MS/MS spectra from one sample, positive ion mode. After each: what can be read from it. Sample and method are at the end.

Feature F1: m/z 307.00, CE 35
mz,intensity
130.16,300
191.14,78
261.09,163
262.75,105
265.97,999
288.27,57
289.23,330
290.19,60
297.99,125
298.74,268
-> Reads as inorganic or metal-containing ion. This scan alone may not settle the call. Confidence 0.77. It comes off at 16.2 min.

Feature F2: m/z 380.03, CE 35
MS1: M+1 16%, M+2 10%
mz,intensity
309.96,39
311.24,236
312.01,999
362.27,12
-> Reads as inorganic or metal-containing ion. This scan alone may not settle the call. Confidence 0.78. It comes off at 16.2 min.

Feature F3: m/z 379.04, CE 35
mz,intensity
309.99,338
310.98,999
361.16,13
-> Reads as inorganic or metal-containing ion. This scan alone may not settle the call. Confidence 0.78. It comes off at 16.2 min.

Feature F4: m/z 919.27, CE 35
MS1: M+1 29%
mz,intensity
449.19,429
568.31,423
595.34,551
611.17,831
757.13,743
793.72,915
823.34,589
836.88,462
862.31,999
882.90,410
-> Best ion formula, uncertain: C39H51O25+. This scan alone may not settle the call. It comes off at 16.0 min.

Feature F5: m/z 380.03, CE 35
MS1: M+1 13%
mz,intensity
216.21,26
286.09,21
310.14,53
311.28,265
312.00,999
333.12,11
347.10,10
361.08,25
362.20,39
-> Reads as inorganic or metal-containing ion. This scan alone may not settle the call. Confidence 0.78. It comes off at 16.5 min.

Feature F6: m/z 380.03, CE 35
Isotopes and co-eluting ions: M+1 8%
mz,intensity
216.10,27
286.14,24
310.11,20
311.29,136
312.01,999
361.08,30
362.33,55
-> Reads as inorganic or metal-containing ion. This scan alone may not settle the call. Confidence 0.78. It comes off at 16.6 min.

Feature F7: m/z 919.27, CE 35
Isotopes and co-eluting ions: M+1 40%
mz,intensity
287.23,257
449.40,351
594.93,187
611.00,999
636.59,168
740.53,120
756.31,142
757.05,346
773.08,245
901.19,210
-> Best ion formula, uncertain: C39H51O25+. This scan alone may not settle the call. It comes off at 16.0 min.

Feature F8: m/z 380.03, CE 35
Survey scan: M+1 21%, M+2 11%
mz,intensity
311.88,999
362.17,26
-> Reads as inorganic or metal-containing ion. This scan alone may not settle the call. Confidence 0.78. It comes off at 16.6 min.

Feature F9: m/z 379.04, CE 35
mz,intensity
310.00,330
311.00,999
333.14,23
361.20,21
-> Reads as inorganic or metal-containing ion. This scan alone may not settle the call. Confidence 0.78. It comes off at 16.1 min.

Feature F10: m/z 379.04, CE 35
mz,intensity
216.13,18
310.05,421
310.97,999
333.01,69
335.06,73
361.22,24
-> Reads as inorganic or metal-containing ion. This scan alone may not settle the call. Confidence 0.78. It comes off at 16.3 min.

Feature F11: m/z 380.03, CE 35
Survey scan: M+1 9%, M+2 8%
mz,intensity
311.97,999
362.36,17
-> Reads as inorganic or metal-containing ion. This scan alone may not settle the call. Confidence 0.78. It comes off at 16.3 min.

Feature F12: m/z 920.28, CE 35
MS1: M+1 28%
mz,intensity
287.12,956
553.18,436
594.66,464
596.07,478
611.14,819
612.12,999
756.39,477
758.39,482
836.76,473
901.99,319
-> Best ion formula, uncertain: C39H51O25+. What was isolated is the M+1 isotope of that ion. It comes off at 15.9 min.

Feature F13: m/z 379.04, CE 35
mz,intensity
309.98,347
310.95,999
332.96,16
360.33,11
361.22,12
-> Reads as inorganic or metal-containing ion. Confidence 0.65. It comes off at 16.0 min.

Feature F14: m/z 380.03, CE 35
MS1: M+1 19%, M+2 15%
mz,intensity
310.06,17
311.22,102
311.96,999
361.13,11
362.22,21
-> Reads as inorganic or metal-containing ion. Confidence 0.80. It comes off at 16.4 min.

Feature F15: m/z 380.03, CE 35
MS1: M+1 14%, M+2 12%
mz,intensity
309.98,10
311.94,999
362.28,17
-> Reads as inorganic or metal-containing ion. This scan alone may not settle the call. Confidence 0.78. It comes off at 16.3 min.

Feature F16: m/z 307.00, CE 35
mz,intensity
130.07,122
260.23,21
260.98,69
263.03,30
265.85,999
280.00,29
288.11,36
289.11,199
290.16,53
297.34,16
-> Reads as inorganic or metal-containing ion. This scan alone may not settle the call. Confidence 0.78. It comes off at 16.1 min.

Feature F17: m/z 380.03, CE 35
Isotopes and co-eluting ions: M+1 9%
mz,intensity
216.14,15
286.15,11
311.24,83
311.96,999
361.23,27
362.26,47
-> Reads as inorganic or metal-containing ion. This scan alone may not settle the call. Confidence 0.78. It comes off at 16.5 min.

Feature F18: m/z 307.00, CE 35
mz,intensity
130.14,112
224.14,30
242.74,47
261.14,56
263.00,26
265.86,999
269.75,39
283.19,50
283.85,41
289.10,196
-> Reads as inorganic or metal-containing ion. This scan alone may not settle the call. Confidence 0.78. It comes off at 16.1 min.

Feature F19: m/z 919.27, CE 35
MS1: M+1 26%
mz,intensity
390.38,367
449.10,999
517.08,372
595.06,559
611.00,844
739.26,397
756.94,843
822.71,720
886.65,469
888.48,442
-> Best ion formula, uncertain: C39H51O25+. It comes off at 16.1 min.

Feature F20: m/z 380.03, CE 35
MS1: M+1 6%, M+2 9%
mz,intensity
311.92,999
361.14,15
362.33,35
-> Reads as inorganic or metal-containing ion. This scan alone may not settle the call. Confidence 0.78. It comes off at 16.5 min.

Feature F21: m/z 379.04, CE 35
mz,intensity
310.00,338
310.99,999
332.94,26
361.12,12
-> Reads as inorganic or metal-containing ion. This scan alone may not settle the call. Confidence 0.78. It comes off at 16.1 min.

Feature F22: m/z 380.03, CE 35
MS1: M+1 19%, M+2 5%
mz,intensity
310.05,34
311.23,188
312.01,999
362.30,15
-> Reads as inorganic or metal-containing ion. This scan alone may not settle the call. Confidence 0.78. It comes off at 16.2 min.

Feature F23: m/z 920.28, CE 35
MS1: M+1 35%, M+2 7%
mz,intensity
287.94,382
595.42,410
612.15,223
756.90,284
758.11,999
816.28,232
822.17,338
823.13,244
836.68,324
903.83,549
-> Best ion formula, uncertain: C39H51O25+. What was isolated is the M+1 isotope of that ion. It comes off at 15.9 min.

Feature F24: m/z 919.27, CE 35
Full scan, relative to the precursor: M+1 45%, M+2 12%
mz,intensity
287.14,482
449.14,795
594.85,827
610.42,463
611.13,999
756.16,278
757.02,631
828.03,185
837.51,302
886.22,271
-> Best ion formula, uncertain: C39H51O25+. This scan alone may not settle the call. It comes off at 15.9 min.

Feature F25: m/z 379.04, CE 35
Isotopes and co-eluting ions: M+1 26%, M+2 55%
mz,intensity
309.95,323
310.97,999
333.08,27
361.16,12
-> Reads as inorganic or metal-containing ion. Confidence 0.65. It comes off at 16.1 min.

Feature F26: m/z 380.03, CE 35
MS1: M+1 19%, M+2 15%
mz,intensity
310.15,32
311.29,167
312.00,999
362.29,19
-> Reads as inorganic or metal-containing ion. This scan alone may not settle the call. Confidence 0.78. It comes off at 16.4 min.

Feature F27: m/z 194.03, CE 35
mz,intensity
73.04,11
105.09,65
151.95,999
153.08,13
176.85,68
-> Reads as inorganic or metal-containing ion. Confidence 0.65. It comes off at 16.4 min.

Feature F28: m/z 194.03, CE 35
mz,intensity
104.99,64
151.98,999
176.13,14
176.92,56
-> Reads as inorganic or metal-containing ion. Confidence 0.65. It comes off at 16.3 min.

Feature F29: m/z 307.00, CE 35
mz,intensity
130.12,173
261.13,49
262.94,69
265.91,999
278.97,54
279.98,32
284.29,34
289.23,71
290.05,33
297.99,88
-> Reads as inorganic or metal-containing ion. This scan alone may not settle the call. Confidence 0.78. It comes off at 16.2 min.

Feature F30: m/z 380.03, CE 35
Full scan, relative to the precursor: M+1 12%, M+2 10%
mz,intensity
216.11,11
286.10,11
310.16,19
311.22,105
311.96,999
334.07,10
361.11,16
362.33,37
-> Reads as inorganic or metal-containing ion. This scan alone may not settle the call. Confidence 0.78. It comes off at 16.6 min.

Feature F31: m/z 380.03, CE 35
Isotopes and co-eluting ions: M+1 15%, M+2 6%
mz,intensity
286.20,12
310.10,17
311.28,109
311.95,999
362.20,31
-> Reads as inorganic or metal-containing ion. This scan alone may not settle the call. Confidence 0.78. It comes off at 16.4 min.

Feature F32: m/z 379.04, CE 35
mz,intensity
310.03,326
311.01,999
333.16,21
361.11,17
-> Reads as inorganic or metal-containing ion. This scan alone may not settle the call. Confidence 0.78. It comes off at 16.2 min.

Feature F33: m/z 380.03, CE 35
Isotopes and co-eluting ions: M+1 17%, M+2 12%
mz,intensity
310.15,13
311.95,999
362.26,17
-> Reads as inorganic or metal-containing ion. This scan alone may not settle the call. Confidence 0.78. It comes off at 16.4 min.

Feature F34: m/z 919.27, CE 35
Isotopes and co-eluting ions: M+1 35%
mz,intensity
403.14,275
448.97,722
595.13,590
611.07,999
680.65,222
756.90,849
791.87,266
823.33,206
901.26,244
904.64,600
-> Best ion formula, uncertain: C39H51O25+. This scan alone may not settle the call. Confidence 0.72. It comes off at 16.0 min.
Candidates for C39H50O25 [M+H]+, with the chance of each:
- CC1OC(OCC2OC(Oc3c(-c4ccc(O)cc4)oc4cc(OC5OC(CO)C(O)C(O)C5O)cc(O)c4c3=O)C(O)C(OC3OC(CO)C(O)C(O)C3O)C2O)C(O)C(O)C1O, p=13%
- CC1OC(OCC2OC(OC3C(Oc4c(-c5ccc(O)c(O)c5)oc5cc(OC6OC(C)C(O)C(O)C6O)cc(O)c5c4=O)OC(CO)C(O)C3O)C(O)C(O)C2O)C(O)C(O)C1O, p=5%
- CC1OC(OCC2OC(Oc3c(-c4ccc(O)cc4)oc4cc(OC5OC(CO)C(O)C(O)C5O)cc(O)c4c3=O)C(O)C(O)C2OC2OC(CO)C(O)C(O)C2O)C(O)C(O)C1O, p=3%
- something else, p=79%

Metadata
Listed for the study as a whole: Allium tuberosum, Allium fistulosum x Allium tuberosum, Allium fistulosum, blank sample
Instrument: LTQ-FT (Thermo Fisher Scientific)
Sample: cultivar: Nakamidori; tissue: leaf; organism: Allium fistulosum x Allium tuberosum
Study: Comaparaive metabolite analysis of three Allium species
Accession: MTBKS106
